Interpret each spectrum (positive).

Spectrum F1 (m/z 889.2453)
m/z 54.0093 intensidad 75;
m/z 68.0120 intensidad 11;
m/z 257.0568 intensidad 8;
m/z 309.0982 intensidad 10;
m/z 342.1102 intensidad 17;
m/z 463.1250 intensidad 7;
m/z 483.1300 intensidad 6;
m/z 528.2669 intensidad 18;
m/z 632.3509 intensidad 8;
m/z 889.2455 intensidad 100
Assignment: Ion formula C41H45O22+; adduct and structure open. Likely class: Flavonoids. This scan alone may not settle the call.
Peak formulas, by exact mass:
- m/z 309.0982 C15H17O7+
- m/z 342.1102 C19H18O6+•
- m/z 463.1250 C22H23O11+
- m/z 483.1300 C25H23O10+
- m/z 889.2455 precursor

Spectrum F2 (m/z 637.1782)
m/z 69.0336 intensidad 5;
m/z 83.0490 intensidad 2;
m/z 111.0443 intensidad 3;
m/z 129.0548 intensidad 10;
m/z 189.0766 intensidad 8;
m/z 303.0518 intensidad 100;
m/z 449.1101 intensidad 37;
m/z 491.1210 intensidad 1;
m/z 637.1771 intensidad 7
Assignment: Tentatively Quercetin 3-(4''-acetylrhamnoside) 7-rhamnoside, CC(=O)OC1C(C)OC(Oc2c(-c3ccc(O)c(O)c3)oc3cc(OC4OC(C)C(O)C(O)C4O)cc(O)c3c2=O)C(O)C1O or a related isomer (C29H32O16, [M+H]+).
Peak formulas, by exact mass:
- m/z 69.0336 C4H5O+
- m/z 129.0548 C6H9O3+
- m/z 189.0766 C8H13O5+
- m/z 303.0518 C15H11O7+
- m/z 449.1101 C21H21O11+
- m/z 637.1771 precursor
Possible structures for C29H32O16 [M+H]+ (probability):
- Quercetin 3-(4''-acetylrhamnoside) 7-rhamnoside, CC(=O)OC1C(C)OC(Oc2c(-c3ccc(O)c(O)c3)oc3cc(OC4OC(C)C(O)C(O)C4O)cc(O)c3c2=O)C(O)C1O: 0.53
- none of these: 0.47

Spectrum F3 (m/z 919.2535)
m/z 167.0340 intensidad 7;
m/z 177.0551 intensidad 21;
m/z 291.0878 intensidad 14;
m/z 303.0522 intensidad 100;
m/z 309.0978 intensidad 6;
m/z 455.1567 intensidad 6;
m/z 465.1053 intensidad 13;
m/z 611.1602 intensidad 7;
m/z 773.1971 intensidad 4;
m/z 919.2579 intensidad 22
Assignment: Ion formula C42H47O23+; adduct and structure open.

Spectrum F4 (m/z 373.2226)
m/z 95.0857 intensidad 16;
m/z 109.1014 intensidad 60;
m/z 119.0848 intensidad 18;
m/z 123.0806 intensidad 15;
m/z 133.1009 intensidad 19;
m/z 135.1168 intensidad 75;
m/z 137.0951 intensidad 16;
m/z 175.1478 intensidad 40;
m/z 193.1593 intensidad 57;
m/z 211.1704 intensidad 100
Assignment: Ion C19H33O7+, likely [M+H]+ of C19H32O7; structure open. Likely class: Fatty Acyls.
Peak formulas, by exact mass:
- m/z 95.0857 C7H11+
- m/z 109.1014 C8H13+
- m/z 119.0848 C9H11+
- m/z 123.0806 C8H11O+
- m/z 133.1009 C10H13+
- m/z 135.1168 C10H15+
- m/z 175.1478 C13H19+
- m/z 193.1593 C13H21O+
- m/z 211.1704 C13H23O2+
Possible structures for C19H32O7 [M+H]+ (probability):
- CC1=CC(=O)CC(C)(C)C1CCC(C)OC1OC(CO)C(O)C(O)C1O: 0.12
- none of these: 0.88

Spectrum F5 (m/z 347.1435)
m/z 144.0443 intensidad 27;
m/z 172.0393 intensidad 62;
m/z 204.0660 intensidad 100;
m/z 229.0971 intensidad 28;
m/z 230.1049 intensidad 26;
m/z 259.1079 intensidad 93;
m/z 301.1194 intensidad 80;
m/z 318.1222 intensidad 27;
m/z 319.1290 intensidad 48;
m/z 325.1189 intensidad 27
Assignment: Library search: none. No confident formula.

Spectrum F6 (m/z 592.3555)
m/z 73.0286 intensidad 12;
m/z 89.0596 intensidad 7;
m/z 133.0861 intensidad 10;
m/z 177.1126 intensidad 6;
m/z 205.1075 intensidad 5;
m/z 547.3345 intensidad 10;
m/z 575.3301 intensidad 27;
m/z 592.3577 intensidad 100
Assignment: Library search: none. Ranked ion formulas (unconfirmed): C25H54NO14+ (100% of fragment height). If right, neutral C25H50O14, [M+NH4]+. Under C25H54NO14+: assigned ions: 575.3301 C25H51O14+, 547.3345 C24H51O13+, 205.1075 C9H17O5+, 177.1126 C8H17O4+, 133.0861 C6H13O3+, 89.0596 C4H9O2+, 73.0286 C3H5O2+. Precursor loses NH3 to 575.3301, CH3NO to 547.3345.

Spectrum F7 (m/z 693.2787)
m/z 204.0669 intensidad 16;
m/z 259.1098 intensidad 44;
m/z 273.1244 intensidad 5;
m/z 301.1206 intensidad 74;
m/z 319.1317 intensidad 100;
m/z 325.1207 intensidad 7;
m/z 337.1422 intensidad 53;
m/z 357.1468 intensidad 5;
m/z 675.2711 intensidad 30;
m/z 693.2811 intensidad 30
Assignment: Ion C35H41N4O11+, likely [M+H]+ of C35H40N4O11; structure open.
Peak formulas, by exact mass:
- m/z 204.0669 C11H10NO3+
- m/z 259.1098 C17H13N3+•
- m/z 273.1244 C15H17N2O3+
- m/z 301.1206 C19H15N3O+•
- m/z 319.1317 C19H17N3O2+•
- m/z 337.1422 C19H19N3O3+•
- m/z 357.1468 C19H21N2O5+
- m/z 693.2811 precursor

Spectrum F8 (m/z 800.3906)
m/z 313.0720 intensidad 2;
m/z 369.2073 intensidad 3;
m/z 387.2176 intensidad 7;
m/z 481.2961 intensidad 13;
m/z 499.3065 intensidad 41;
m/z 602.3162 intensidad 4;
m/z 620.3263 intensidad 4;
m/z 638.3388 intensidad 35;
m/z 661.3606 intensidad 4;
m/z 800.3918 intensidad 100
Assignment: Ion C39H62NO14S+, likely [M+H]+ of C39H61NO14S; structure open.
Peak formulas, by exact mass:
- m/z 313.0720 C17H13O6+
- m/z 369.2073 C23H29O4+
- m/z 387.2176 C23H31O5+
- m/z 481.2961 C30H41O5+
- m/z 499.3065 C30H43O6+
- m/z 620.3263 C33H50NO8S+
- m/z 800.3918 precursor
Possible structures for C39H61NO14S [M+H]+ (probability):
- CC1(C)C(=O)C(OC2OC(CO)C(O)C(O)C2O)CC2C1=CCC1C2(C)C(=O)CC2(C)C(C(C)(O)C(=O)CC(SCC(N)C(=O)O)C(C)(C)O)C(O)CC12C (in silico): 0.15
- none of these: 0.85

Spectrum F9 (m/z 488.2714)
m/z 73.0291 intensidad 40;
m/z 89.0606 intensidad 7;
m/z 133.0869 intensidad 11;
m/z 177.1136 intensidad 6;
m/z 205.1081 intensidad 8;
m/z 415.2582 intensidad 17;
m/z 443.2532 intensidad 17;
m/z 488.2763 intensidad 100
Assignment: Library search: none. No confident formula. Small ions: 133.0869 C6H13O3+, 89.0606 C4H9O2+, 73.0291 C3H5O2+.

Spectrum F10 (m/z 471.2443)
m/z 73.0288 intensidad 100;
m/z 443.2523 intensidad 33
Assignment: Tentative composition C20H39O12+. This ion alone may not settle the call.
Peak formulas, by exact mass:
- m/z 73.0288 C3H5O2+

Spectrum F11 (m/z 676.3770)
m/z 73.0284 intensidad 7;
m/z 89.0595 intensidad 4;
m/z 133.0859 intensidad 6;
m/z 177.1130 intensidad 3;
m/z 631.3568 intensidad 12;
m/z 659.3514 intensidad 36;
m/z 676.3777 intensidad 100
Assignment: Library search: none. Ranked ion formulas (unconfirmed): C29H58NO16+ (100% of fragment height). If right, neutral C29H54O16, [M+NH4]+. Under C29H58NO16+: fragment formulas: 659.3514 C29H55O16+, 631.3568 C28H55O15+, 177.1130 C8H17O4+, 133.0859 C6H13O3+, 89.0595 C4H9O2+, 73.0284 C3H5O2+. Precursor loses NH3 to 659.3514, CH3NO to 631.3568.

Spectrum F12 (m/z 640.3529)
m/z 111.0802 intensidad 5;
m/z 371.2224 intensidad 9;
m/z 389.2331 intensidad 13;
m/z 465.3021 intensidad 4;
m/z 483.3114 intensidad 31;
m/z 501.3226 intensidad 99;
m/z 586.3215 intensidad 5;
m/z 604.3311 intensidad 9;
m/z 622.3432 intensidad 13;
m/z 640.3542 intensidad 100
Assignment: Tentative composition C33H54NO9S+.
Peak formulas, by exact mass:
- m/z 111.0802 C7H11O+
- m/z 371.2224 C23H31O4+
- m/z 389.2331 C23H33O5+
- m/z 483.3114 C30H43O5+
- m/z 501.3226 C30H45O6+
- m/z 586.3215 C33H48NO6S+ (3 H2O lost)
- m/z 604.3311 C33H50NO7S+ (2 H2O lost)
- m/z 622.3432 C33H52NO8S+ (H2O lost)
- m/z 640.3542 precursor
Possible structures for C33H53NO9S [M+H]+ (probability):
- CC(C)(O)C(CC(=O)C(C)(O)C1C(O)CC2(C)C3CC=C4C(CC(O)C(O)C4(C)C)C3(C)C(=O)CC12C)SCC(N)C(=O)O (in silico): 0.10
- none of these: 0.90

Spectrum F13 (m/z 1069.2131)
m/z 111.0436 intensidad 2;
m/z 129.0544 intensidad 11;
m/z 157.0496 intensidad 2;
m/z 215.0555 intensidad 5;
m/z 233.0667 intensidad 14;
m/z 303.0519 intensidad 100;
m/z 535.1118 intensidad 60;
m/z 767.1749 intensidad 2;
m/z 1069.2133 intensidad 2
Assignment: Tentatively CC1OC(Oc2c(-c3ccc(O)c(O)c3)oc3cc(O)cc(O)c3c2=O)C(O)C(O)C1OC(=O)CC(=O)O or a related isomer (C24H22O14, [2M+H]+). This ion alone may not settle the call.
Peak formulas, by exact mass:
- m/z 129.0544 C6H9O3+
- m/z 215.0555 C9H11O6+
- m/z 233.0667 C9H13O7+
- m/z 303.0519 C15H11O7+
- m/z 1069.2133 precursor

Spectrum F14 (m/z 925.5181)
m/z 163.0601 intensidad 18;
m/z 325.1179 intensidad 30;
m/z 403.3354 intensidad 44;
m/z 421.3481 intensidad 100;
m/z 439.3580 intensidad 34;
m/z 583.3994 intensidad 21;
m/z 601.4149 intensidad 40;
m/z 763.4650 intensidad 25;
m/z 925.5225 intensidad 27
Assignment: Tentative composition C48H77O17+.
Peak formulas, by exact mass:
- m/z 163.0601 C6H11O5+
- m/z 403.3354 C30H43+
- m/z 421.3481 C30H45O+
- m/z 439.3580 C30H47O2+
- m/z 583.3994 C36H55O6+
- m/z 601.4149 C29H61O12+
- m/z 763.4650 C42H67O12+
- m/z 925.5225 precursor

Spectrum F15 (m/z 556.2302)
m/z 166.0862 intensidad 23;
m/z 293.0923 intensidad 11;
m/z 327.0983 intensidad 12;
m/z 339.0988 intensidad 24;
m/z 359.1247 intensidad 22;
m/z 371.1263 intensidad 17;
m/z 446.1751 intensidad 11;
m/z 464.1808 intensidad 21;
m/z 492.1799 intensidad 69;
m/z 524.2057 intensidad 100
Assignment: Ion C28H34N3O9+, likely [M+H]+ of C28H33N3O9; structure open. Likely class: Tetrapyrroles and derivatives.
Peak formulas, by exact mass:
- m/z 166.0862 C9H12NO2+
- m/z 293.0923 C17H13N2O3+
- m/z 327.0983 C17H15N2O5+
- m/z 339.0988 C18H15N2O5+
- m/z 359.1247 C18H19N2O6+
- m/z 371.1263 C19H19N2O6+
- m/z 446.1751 C27H26O6+•
- m/z 464.1808 C25H26N3O6+ (C3H8O3 lost)
- m/z 524.2057 C27H30N3O8+ (CH4O lost)

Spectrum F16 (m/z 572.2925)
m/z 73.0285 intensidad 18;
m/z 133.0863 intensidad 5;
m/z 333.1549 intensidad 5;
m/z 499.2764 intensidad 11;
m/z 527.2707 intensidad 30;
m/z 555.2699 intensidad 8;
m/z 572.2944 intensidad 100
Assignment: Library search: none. No confident formula. Precursor loses CH3NO to 527.2707. Small ions: 133.0863 C6H13O3+, 73.0285 C3H5O2+.

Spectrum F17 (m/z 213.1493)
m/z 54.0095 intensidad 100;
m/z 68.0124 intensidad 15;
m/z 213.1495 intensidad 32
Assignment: Ion formula C12H21O3+; adduct and structure open. This scan alone may not settle the call.

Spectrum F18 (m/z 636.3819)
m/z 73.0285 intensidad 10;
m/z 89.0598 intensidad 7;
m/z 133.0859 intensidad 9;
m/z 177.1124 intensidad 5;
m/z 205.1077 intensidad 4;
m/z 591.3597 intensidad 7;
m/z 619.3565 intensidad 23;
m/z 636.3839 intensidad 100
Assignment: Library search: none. Ranked ion formulas (unconfirmed): C27H58NO15+ (100% of fragment height). If right, neutral C27H54O15, [M+NH4]+. Under C27H58NO15+: assigned ions: 619.3565 C27H55O15+, 591.3597 C26H55O14+, 205.1077 C9H17O5+, 177.1124 C8H17O4+, 133.0859 C6H13O3+, 89.0598 C4H9O2+, 73.0285 C3H5O2+. Precursor loses NH3 to 619.3565, CH3NO to 591.3597.

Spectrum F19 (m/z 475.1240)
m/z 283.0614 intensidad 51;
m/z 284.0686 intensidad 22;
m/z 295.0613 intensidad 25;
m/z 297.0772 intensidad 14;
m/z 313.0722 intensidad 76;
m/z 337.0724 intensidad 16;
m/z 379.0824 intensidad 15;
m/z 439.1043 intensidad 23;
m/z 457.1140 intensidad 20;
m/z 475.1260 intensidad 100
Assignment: Tentatively CC(=O)OCC1OC(c2c(O)cc(O)c3c(=O)cc(-c4ccc(O)cc4)oc23)C(O)C(O)C1O or a related isomer (C23H22O11, [M+H]+).
Peak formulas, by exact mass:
- m/z 283.0614 C16H11O5+
- m/z 284.0686 C16H12O5+•
- m/z 295.0613 C17H11O5+
- m/z 297.0772 C17H13O5+
- m/z 313.0722 C17H13O6+
- m/z 337.0724 C19H13O6+
- m/z 379.0824 C21H15O7+ (C2H8O4 lost)
- m/z 439.1043 C23H19O9+ (2 H2O lost)
- m/z 457.1140 C23H21O10+ (H2O lost)
- m/z 475.1260 precursor
Possible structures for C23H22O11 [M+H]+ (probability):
- CC(=O)OCC1OC(c2c(O)cc(O)c3c(=O)cc(-c4ccc(O)cc4)oc23)C(O)C(O)C1O: 0.14
- none of these: 0.86

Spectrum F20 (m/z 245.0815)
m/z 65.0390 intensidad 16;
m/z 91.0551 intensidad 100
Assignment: Ion C14H13O4+, likely [M+H]+ of C14H12O4; structure open. Likely class: Benzene and substituted derivatives.
Peak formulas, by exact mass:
- m/z 65.0390 C5H5+
- m/z 91.0551 C7H7+
Possible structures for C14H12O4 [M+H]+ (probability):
- 2-hydroxy-4-phenylmethoxybenzoic acid, O=C(O)c1ccc(OCc2ccccc2)cc1O: 0.10
- none of these: 0.90

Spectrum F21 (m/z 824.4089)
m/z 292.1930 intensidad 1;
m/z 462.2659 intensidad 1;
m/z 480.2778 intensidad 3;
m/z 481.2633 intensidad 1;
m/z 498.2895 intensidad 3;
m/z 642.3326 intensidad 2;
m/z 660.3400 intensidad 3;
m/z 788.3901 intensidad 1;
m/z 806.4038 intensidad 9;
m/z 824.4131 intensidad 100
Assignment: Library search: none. No confident formula. Precursor loses 2 H2O to 788.3901.

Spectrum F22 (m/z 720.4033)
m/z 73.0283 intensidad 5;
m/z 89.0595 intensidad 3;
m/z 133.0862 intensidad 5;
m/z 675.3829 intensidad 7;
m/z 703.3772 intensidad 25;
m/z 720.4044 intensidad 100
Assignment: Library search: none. Ranked ion formulas (unconfirmed): C31H62NO17+ (100% of fragment height). If right, neutral C31H58O17, [M+NH4]+. Under C31H62NO17+: assigned ions: 703.3772 C31H59O17+, 675.3829 C30H59O16+, 133.0862 C6H13O3+, 89.0595 C4H9O2+, 73.0283 C3H5O2+. Precursor loses NH3 to 703.3772, CH3NO to 675.3829.

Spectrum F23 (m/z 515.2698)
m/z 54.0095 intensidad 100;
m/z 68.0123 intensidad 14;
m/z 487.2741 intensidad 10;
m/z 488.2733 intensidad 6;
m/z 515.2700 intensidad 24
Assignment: [M+H]+ of C22H42O13; best candidate, uncertain: O=C(O)CCOCCOCCOCCOCCOCCOCCOCCOCCOCCC(=O)O. This scan alone may not settle the call.
Peak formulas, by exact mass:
- m/z 487.2741 C21H43O12+ (CO lost)
- m/z 515.2700 precursor
Possible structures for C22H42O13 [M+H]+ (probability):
- O=C(O)CCOCCOCCOCCOCCOCCOCCOCCOCCOCCC(=O)O: 0.63
- none of these: 0.37

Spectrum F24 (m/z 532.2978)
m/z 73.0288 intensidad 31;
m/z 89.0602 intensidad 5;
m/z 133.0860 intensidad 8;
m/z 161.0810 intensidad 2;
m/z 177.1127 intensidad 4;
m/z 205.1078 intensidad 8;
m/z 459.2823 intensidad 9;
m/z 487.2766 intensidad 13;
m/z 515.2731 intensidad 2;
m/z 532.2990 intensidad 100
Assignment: Tentative composition C22H46NO13+. This ion alone may not settle the call.
Peak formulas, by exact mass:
- m/z 73.0288 C3H5O2+
- m/z 89.0602 C4H9O2+
- m/z 133.0860 C6H13O3+
- m/z 161.0810 C7H13O4+
- m/z 177.1127 C8H17O4+
- m/z 205.1078 C9H17O5+
- m/z 459.2823 C20H43O11+ (C2H3NO2 lost)
- m/z 487.2766 C21H43O12+ (CH3NO lost)
- m/z 515.2731 C22H43O13+ (NH3 lost)
- m/z 532.2990 precursor

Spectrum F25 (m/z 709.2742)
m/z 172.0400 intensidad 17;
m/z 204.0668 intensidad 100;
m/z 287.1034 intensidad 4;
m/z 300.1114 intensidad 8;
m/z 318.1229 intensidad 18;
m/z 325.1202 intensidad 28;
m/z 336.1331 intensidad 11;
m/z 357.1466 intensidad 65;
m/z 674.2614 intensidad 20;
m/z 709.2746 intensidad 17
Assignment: Tentative composition C35H41N4O12+.
Peak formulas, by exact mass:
- m/z 172.0400 C10H6NO2+
- m/z 204.0668 C11H10NO3+
- m/z 287.1034 C15H15N2O4+
- m/z 318.1229 C19H16N3O2+
- m/z 325.1202 C18H17N2O4+
- m/z 336.1331 C16H20N2O6+•
- m/z 357.1466 C19H21N2O5+
- m/z 674.2614 C35H38N4O10+•
- m/z 709.2746 precursor
Possible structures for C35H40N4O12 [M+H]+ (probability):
- COC(=O)C1C(=O)c2c([nH]c(Cc3[nH]c(C=O)c(C)c3CCO)c2C)C1c1[nH]c(CC2NC(=O)C(C(O)CO)=C2C(=O)O)c(C)c1CCC(=O)O (in silico): 0.12
- none of these: 0.88

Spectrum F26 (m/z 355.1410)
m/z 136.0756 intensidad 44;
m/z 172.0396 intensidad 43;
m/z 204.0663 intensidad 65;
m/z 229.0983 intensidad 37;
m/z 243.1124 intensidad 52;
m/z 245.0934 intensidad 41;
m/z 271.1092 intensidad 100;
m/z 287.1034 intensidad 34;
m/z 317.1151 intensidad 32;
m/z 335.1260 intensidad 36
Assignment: Tentative composition C18H19N4O4+.
Peak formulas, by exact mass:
- m/z 136.0756 C8H10NO+
- m/z 172.0396 C10H6NO2+
- m/z 204.0663 C11H10NO3+
- m/z 229.0983 C13H13N2O2+
- m/z 243.1124 C14H15N2O2+
- m/z 245.0934 C13H13N2O3+
- m/z 271.1092 C15H15N2O3+ (C3H4N2O lost)
- m/z 287.1034 C15H15N2O4+ (C3H4N2 lost)

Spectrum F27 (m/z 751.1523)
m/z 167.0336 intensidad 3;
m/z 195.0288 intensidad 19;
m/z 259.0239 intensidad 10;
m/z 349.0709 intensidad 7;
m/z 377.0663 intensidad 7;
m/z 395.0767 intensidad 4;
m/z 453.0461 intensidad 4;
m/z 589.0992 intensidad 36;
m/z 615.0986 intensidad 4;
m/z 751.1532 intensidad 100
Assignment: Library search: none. Ranked ion formulas (unconfirmed): C36H31O18+ (100% of fragment height). If right, neutral C36H30O18, [M+H]+. Under C36H31O18+: fragments: 615.0986 C28H23O16+, 589.0992 C30H21O13+, 453.0461 C22H13O11+, 395.0767 C21H15O8+, 377.0663 C21H13O7+, 349.0709 C20H13O6+, 259.0239 C13H7O6+, 195.0288 C9H7O5+, 167.0336 C8H7O4+. Precursor loses C6H10O5 to 589.0992.

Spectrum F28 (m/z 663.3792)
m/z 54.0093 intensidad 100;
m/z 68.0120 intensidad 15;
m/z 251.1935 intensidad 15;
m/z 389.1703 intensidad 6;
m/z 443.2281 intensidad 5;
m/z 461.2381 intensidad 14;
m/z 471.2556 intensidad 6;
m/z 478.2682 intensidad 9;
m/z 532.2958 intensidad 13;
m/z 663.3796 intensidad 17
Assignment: Tentative composition C29H59O16+. This ion alone may not settle the call.

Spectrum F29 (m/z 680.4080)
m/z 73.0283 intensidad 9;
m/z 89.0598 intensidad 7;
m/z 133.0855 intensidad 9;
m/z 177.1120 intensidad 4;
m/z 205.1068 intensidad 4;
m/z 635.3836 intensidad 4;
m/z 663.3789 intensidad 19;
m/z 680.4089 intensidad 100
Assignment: Ion C29H62NO16+, likely [M+NH4]+ of C29H58O16; structure open.
Peak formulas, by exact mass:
- m/z 73.0283 C3H5O2+
- m/z 89.0598 C4H9O2+
- m/z 133.0855 C6H13O3+
- m/z 177.1120 C8H17O4+
- m/z 205.1068 C9H17O5+
- m/z 635.3836 C28H59O15+ (CH3NO lost)
- m/z 663.3789 C29H59O16+ (NH3 lost)
- m/z 680.4089 precursor
Possible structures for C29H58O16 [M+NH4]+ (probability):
- O=COCCOCCOCCOCCOCCOCCOCCOCCOCCOCCOCCOCCOCCOCCO (in silico): 0.18
- O=C(O)CCOCCOCCOCCOCCOCCOCCOCCOCCOCCOCCOCCOCCOCCO: 0.07
- COC(=O)COCCOCCOCCOCCOCCOCCOCCOCCOCCOCCOCCOCCOCCO: 0.04
- none of these: 0.71

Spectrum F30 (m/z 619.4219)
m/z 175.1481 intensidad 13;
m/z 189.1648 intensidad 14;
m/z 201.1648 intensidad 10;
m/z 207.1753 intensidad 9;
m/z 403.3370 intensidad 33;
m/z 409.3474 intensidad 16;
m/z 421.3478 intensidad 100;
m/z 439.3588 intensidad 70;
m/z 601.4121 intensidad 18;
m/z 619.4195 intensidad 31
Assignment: Ion C36H59O8+, likely [M+H]+ of C36H58O8; structure open.
Peak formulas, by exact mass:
- m/z 175.1481 C13H19+
- m/z 189.1648 C14H21+
- m/z 201.1648 C15H21+
- m/z 207.1753 C14H23O+
- m/z 409.3474 C29H45O+
- m/z 421.3478 C30H45O+
- m/z 439.3588 C30H47O2+
- m/z 601.4121 C36H57O7+ (H2O lost)
- m/z 619.4195 precursor

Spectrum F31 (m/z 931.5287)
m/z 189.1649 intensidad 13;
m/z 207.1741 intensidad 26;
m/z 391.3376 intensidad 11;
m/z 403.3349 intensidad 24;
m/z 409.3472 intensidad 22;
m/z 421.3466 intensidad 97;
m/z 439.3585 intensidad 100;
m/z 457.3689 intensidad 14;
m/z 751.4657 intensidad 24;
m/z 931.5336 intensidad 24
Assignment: Tentatively CC1(C)CCC2(CO)C(O)CC3(C)C(=CCC4C5(C)CCC(OC6OCC(OC7OC(CO)C(O)C(O)C7O)C(O)C6OC6OC(CO)C(O)C(O)C6O)C(C)(CO)C5CCC43C)C2C1 or a related isomer (C47H78O18, [M+H]+).
Peak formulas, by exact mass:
- m/z 189.1649 C14H21+
- m/z 207.1741 C14H23O+
- m/z 391.3376 C29H43+
- m/z 403.3349 C30H43+
- m/z 409.3472 C29H45O+
- m/z 421.3466 C30H45O+
- m/z 439.3585 C30H47O2+
- m/z 457.3689 C30H49O3+
- m/z 751.4657 C41H67O12+
- m/z 931.5336 precursor

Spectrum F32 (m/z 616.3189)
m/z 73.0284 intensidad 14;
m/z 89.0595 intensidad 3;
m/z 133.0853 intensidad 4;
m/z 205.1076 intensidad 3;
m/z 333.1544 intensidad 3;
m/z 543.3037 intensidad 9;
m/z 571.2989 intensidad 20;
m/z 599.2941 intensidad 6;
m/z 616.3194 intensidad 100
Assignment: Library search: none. Ranked ion formulas (unconfirmed): C26H50NO15+ (91% of fragment height). If right, neutral C26H46O15, [M+NH4]+. Under C26H50NO15+: fragments: 599.2941 C26H47O15+, 571.2989 C25H47O14+, 543.3037 C24H47O13+, 333.1544 C15H25O8+, 205.1076 C9H17O5+, 133.0853 C6H13O3+, 89.0595 C4H9O2+, 73.0284 C3H5O2+. Precursor loses NH3 to 599.2941, CH3NO to 571.2989.

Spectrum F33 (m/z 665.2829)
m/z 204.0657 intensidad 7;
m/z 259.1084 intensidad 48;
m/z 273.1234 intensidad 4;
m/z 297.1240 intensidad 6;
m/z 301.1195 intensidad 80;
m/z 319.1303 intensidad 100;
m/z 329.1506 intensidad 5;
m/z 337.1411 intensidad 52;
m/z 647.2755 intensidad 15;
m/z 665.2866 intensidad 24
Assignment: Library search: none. Ranked ion formulas (unconfirmed): C34H41N4O10+ (100% of fragment height).

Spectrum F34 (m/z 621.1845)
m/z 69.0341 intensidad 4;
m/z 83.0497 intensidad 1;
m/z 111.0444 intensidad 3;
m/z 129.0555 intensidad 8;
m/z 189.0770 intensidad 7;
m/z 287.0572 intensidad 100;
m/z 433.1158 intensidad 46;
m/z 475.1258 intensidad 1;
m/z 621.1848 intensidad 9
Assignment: Ion formula C29H33O15+; adduct and structure open.
